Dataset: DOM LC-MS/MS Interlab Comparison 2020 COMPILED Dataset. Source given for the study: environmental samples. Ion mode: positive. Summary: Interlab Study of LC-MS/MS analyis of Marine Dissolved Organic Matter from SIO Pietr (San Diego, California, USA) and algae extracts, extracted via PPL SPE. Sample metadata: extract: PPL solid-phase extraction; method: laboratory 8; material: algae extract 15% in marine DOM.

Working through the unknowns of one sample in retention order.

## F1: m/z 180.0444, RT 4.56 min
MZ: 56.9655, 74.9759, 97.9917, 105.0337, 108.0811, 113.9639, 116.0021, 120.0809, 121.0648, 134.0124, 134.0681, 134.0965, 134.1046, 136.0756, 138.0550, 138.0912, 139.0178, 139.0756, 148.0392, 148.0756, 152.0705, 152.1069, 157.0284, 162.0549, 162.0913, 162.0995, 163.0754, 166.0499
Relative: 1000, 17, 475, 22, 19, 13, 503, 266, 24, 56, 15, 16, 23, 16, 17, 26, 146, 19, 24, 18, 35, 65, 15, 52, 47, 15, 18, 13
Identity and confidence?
Probably not a sample metabolite as such: calcium adduct ion, CaC6H10N3O+.

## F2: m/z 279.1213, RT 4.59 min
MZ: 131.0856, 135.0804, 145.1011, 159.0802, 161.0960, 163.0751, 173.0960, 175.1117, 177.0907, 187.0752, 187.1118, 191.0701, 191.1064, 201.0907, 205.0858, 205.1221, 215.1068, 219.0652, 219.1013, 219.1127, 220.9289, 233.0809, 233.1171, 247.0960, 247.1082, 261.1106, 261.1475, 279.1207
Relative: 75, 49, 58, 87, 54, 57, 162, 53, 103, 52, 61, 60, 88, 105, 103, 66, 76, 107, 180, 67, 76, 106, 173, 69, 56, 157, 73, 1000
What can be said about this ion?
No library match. No formula scored well. Precursor loses H2O to 261.1106, CH2O2 to 233.1171, C2H6O to 233.0809, C2H4O2 to 219.1013. Fragments with one fitting formula: 173.0960 C12H13O+, 161.0960 C11H13O+, 145.1011 C11H13+, 135.0804 C9H11O+, 131.0856 C10H11+.

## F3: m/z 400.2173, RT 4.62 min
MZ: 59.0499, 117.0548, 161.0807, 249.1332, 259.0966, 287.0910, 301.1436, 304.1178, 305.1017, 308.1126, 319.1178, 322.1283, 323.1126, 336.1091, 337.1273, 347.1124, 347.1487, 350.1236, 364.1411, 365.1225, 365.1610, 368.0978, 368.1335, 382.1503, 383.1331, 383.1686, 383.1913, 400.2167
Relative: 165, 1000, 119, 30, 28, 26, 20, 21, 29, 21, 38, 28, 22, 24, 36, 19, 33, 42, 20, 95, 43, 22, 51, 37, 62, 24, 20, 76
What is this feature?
Tentatively COC(=O)COCCOCCOCCOCCOCCOCC(=O)OC or a related isomer (C16H30O10, [M+NH4]+). A better scan would help confirm this.
Annotated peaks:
- 400.2167 = C16H34NO10+ precursor
- 161.0807 = C7H13O4+
- 117.0548 = C5H9O3+
- 59.0499 = C3H7O+
Chance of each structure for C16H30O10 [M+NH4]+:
- COC(=O)COCCOCCOCCOCCOCCOCC(=O)OC: 0.06
- O=C(O)CCOCCOCCOCCOCCOCCOCCC(=O)O: 0.06
- something else: 0.88

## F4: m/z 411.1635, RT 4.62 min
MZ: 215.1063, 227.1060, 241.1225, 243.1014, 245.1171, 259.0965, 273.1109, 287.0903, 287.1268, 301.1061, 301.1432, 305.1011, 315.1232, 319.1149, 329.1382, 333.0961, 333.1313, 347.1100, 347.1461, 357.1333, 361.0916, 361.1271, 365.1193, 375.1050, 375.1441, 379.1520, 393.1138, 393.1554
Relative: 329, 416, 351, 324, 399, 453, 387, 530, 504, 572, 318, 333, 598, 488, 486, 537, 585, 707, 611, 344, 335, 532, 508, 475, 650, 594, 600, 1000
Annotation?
Best ion formula, uncertain: C20H27O9+. A better scan would help confirm this.

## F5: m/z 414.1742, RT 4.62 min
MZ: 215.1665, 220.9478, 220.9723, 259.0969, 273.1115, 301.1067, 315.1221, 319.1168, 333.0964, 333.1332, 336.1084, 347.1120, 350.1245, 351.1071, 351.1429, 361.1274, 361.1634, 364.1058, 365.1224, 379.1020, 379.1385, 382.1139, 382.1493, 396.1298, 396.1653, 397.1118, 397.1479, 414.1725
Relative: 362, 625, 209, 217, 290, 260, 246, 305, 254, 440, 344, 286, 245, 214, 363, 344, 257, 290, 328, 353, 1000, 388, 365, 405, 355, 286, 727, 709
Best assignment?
Best ion formula, uncertain: C19H28NO9+. A better scan would help confirm this.

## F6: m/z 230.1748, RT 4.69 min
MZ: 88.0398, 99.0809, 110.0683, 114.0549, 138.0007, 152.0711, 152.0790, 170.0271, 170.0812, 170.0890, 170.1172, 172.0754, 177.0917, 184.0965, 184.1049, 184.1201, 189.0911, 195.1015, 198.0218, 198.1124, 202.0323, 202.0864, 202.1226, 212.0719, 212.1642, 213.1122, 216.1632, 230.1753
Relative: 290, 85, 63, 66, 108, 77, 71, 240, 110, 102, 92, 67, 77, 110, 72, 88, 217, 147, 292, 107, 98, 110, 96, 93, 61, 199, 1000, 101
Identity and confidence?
Ion C12H24NO3+, likely [M+H]+ of C12H23NO3; structure open.

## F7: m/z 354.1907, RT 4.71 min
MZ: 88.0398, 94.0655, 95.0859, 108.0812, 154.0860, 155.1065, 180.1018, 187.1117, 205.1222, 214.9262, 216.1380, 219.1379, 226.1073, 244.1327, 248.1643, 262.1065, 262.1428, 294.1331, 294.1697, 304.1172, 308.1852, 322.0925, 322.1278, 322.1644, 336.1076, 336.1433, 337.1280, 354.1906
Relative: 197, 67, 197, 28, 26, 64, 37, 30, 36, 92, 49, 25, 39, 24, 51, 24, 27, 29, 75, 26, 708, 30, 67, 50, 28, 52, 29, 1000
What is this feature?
Ion C18H28NO6+, likely [M+H]+ of C18H27NO6; structure open.
Annotated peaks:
- 354.1906 = C18H28NO6+ precursor
- 308.1852 = C17H26NO4+ loss of CH2O2
- 294.1697 = C16H24NO4+ loss of C2H4O2
- 294.1331 = C15H20NO5+ loss of C3H8O
- 248.1643 = C15H22NO2+
- 226.1073 = C11H16NO4+
- 216.1380 = C14H18NO+
- 205.1222 = C13H17O2+
- 187.1117 = C13H15O+
- 180.1018 = C10H14NO2+
- 155.1065 = C9H15O2+
- 95.0859 = C7H11+
- 94.0655 = C6H8N+
- 88.0398 = C3H6NO2+

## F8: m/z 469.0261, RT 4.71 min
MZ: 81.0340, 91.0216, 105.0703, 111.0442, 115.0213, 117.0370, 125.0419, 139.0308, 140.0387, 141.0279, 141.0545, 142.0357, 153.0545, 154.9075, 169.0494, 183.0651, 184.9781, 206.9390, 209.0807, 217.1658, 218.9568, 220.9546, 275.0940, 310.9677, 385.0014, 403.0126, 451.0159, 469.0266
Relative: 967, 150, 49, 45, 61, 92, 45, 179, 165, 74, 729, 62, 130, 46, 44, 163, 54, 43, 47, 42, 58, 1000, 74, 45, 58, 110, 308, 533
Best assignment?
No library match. No formula scored well. Precursor loses H2O to 451.0159. Fragments with one fitting formula: 153.0545 C8H9O3+, 141.0545 C7H9O3+, 81.0340 C5H5O+.

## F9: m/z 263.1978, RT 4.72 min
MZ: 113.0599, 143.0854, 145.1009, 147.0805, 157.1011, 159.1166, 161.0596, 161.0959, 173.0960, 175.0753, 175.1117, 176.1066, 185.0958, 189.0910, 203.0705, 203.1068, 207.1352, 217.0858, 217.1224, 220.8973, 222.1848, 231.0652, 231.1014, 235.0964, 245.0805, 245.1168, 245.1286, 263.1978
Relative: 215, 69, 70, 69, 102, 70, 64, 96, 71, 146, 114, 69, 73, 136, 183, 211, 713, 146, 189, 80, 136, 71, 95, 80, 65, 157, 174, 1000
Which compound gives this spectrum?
Ion formula C13H23N6+; adduct and structure open. A better scan would help confirm this.

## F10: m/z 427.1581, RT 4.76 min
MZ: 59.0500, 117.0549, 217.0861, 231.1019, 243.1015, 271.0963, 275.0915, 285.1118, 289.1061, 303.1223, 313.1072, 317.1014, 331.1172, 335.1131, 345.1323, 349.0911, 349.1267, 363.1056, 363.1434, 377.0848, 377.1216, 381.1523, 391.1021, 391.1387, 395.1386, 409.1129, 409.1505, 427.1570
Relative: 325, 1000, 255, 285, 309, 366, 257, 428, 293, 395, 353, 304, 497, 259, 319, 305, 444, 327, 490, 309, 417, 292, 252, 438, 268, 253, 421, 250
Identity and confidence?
Best ion formula, uncertain: C20H27O10+. A better scan would help confirm this.
Annotated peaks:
- 427.1570 = C20H27O10+ precursor
- 409.1505 = C20H25O9+ loss of H2O
- 391.1387 = C20H23O8+ loss of 2 H2O
- 363.1434 = C19H23O7+ loss of CH2O2 + H2O
- 335.1131 = C17H19O7+ loss of C3H8O3
- 331.1172 = C18H19O6+ loss of C2H8O4
- 313.1072 = C18H17O5+
- 303.1223 = C17H19O5+
- 285.1118 = C17H17O4+
- 275.0915 = C15H15O5+
- 243.1015 = C15H15O3+
- 231.1019 = C14H15O3+
- 217.0861 = C13H13O3+
- 117.0549 = C5H9O3+
- 59.0500 = C3H7O+

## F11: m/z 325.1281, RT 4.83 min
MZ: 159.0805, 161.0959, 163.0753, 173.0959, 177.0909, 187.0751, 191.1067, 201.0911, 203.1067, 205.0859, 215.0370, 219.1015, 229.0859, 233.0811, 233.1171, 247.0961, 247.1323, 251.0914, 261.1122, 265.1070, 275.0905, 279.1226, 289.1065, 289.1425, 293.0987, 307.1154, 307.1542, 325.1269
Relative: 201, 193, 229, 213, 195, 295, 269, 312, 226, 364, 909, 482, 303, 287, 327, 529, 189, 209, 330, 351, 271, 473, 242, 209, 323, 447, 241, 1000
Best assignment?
Ion C16H21O7+, likely [M+H]+ of C16H20O7; structure open.
Annotated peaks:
- 325.1269 = C16H21O7+ precursor
- 279.1226 = C15H19O5+ loss of CH2O2
- 265.1070 = C14H17O5+ loss of C2H4O2
- 261.1122 = C15H17O4+ loss of CH2O2 + H2O
- 251.0914 = C13H15O5+ loss of C3H6O2
- 247.0961 = C14H15O4+ loss of C2H6O3
- 233.1171 = C14H17O3+ loss of C2H4O4
- 233.0811 = C13H13O4+ loss of C3H8O3
- 229.0859 = C14H13O3+ loss of C2H8O4
- 219.1015 = C13H15O3+
- 205.0859 = C12H13O3+
- 203.1067 = C13H15O2+
- 201.0911 = C13H13O2+
- 191.1067 = C12H15O2+
- 187.0751 = C12H11O2+
- 177.0909 = C11H13O2+
- 173.0959 = C12H13O+
- 163.0753 = C10H11O2+
- 161.0959 = C11H13O+
- 159.0805 = C11H11O+

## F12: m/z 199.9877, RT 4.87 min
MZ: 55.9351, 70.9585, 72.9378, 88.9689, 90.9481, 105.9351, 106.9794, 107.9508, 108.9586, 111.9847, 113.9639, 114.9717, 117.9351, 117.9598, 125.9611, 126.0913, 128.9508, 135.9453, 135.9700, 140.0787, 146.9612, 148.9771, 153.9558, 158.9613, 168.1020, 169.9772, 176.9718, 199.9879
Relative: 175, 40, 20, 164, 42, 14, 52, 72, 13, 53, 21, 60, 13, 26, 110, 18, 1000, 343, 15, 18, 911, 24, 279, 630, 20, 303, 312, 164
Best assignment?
Reads as inorganic or metal-containing ion.

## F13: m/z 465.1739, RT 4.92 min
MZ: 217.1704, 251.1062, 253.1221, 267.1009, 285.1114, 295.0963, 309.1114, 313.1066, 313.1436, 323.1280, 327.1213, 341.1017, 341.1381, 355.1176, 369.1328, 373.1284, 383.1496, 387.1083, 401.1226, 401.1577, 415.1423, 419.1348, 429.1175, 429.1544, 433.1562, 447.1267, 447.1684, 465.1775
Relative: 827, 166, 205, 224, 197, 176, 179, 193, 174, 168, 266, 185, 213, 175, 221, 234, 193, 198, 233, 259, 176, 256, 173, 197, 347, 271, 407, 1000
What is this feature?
Best ion formula, uncertain: C23H29O10+. A better scan would help confirm this.

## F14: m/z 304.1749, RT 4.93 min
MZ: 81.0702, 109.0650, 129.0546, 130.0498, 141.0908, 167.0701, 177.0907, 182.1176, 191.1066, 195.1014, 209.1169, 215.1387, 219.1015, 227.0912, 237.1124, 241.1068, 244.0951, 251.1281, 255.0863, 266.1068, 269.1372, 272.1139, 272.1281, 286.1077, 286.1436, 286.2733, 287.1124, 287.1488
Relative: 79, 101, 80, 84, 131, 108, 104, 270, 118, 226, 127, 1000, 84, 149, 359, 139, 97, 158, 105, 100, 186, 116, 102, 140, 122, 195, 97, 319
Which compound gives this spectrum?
Best ion formula, uncertain: C14H26NO6+.
Annotated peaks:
- 287.1488 = C14H23O6+ loss of NH3
- 251.1281 = C14H19O4+ loss of 2 H2O + NH3
- 241.1068 = C12H17O5+ loss of C2H9NO
- 237.1124 = C13H17O4+ loss of CH9NO2
- 227.0912 = C11H15O5+ loss of C3H11NO
- 219.1015 = C13H15O3+ loss of CH11NO3
- 209.1169 = C12H17O3+ loss of C2H9NO3
- 195.1014 = C11H15O3+
- 191.1066 = C12H15O2+
- 182.1176 = C10H16NO2+
- 177.0907 = C11H13O2+
- 167.0701 = C9H11O3+
- 141.0908 = C8H13O2+
- 130.0498 = C5H8NO3+
- 129.0546 = C6H9O3+
- 109.0650 = C7H9O+
- 81.0702 = C6H9+

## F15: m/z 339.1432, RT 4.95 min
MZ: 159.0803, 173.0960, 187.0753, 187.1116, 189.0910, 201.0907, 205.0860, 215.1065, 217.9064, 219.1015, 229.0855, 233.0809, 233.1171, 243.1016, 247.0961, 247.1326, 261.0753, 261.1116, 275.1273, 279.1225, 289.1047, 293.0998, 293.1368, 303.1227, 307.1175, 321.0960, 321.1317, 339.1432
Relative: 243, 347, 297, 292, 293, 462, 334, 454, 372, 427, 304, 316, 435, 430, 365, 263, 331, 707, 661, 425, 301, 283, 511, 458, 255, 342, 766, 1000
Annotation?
Ion C17H23O7+, likely [M+H]+ of C17H22O7; structure open.
Annotated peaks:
- 339.1432 = C17H23O7+ precursor
- 307.1175 = C16H19O6+ loss of CH4O
- 303.1227 = C17H19O5+ loss of 2 H2O
- 279.1225 = C15H19O5+ loss of C2H4O2
- 275.1273 = C16H19O4+ loss of CH2O2 + H2O
- 261.1116 = C15H17O4+ loss of C2H6O3
- 261.0753 = C14H13O5+ loss of C3H10O2
- 247.1326 = C15H19O3+ loss of C2H4O4
- 247.0961 = C14H15O4+ loss of C3H8O3
- 243.1016 = C15H15O3+ loss of C2H8O4
- 233.1171 = C14H17O3+
- 233.0809 = C13H13O4+
- 229.0855 = C14H13O3+
- 219.1015 = C13H15O3+
- 215.1065 = C14H15O2+
- 205.0860 = C12H13O3+
- 201.0907 = C13H13O2+
- 189.0910 = C12H13O2+
- 187.1116 = C13H15O+
- 187.0753 = C12H11O2+
- 173.0960 = C12H13O+
- 159.0803 = C11H11O+

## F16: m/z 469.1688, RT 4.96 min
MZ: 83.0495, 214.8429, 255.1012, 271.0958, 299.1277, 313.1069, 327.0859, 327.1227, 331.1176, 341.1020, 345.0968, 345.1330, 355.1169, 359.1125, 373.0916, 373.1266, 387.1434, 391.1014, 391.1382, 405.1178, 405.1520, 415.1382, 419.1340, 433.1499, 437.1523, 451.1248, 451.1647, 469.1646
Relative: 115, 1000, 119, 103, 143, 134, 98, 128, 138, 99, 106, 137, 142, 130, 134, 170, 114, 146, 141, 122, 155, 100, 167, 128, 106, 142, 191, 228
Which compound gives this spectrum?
Best ion formula, uncertain: C22H29O11+. A better scan would help confirm this.

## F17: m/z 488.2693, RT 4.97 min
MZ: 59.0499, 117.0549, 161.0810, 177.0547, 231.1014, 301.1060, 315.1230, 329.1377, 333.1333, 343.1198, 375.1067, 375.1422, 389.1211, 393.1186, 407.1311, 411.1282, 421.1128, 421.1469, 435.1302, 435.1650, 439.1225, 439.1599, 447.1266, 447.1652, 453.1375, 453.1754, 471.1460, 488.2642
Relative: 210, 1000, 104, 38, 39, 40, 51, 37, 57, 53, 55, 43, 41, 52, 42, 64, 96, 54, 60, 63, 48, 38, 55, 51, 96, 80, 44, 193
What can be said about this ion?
Ion C20H42NO12+, likely [M+NH4]+ of C20H38O12; structure open. A better scan would help confirm this.
Annotated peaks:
- 161.0810 = C7H13O4+
- 117.0549 = C5H9O3+
- 59.0499 = C3H7O+

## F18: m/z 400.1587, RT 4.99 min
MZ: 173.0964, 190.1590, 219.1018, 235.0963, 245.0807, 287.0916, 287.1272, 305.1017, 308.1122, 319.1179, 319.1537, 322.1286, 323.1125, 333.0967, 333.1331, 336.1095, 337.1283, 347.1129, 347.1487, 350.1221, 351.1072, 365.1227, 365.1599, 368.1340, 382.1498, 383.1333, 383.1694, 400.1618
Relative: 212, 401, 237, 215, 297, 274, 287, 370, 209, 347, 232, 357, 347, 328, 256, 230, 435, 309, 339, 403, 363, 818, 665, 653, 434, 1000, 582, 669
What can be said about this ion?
Ion formula C18H26NO9+; adduct and structure open. A better scan would help confirm this.
Annotated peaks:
- 400.1618 = C18H26NO9+ precursor
- 383.1333 = C18H23O9+ loss of NH3
- 382.1498 = C18H24NO8+ loss of H2O
- 368.1340 = C17H22NO8+ loss of CH4O
- 365.1227 = C18H21O8+ loss of H2O + NH3
- 351.1072 = C17H19O8+ loss of CH7NO
- 347.1129 = C18H19O7+ loss of 2 H2O + NH3
- 337.1283 = C17H21O7+ loss of CH5NO2
- 333.0967 = C17H17O7+ loss of CH9NO2
- 323.1125 = C16H19O7+ loss of C2H7NO2
- 322.1286 = C16H20NO6+ loss of C2H6O3
- 319.1179 = C17H19O6+ loss of CH7NO3
- 305.1017 = C16H17O6+ loss of C2H9NO3
- 287.0916 = C16H15O5+
- 235.0963 = C13H15O4+
- 219.1018 = C13H15O3+
- 190.1590 = C13H20N+
- 173.0964 = C12H13O+

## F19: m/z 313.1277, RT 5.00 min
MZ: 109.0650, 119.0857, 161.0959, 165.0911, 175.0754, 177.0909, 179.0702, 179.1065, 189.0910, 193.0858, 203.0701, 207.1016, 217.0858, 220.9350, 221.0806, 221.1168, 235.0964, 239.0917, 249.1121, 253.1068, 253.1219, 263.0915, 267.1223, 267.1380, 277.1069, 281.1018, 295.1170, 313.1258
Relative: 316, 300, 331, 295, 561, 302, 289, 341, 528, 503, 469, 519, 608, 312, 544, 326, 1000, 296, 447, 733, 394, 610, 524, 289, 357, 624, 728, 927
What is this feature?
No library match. No formula scored well. Precursor loses H2O to 295.1170, CH4O to 281.1018, CH2O2 to 267.1223, C2H4O2 to 253.1068. Fragments with one fitting formula: 161.0959 C11H13O+, 119.0857 C9H11+, 109.0650 C7H9O+.
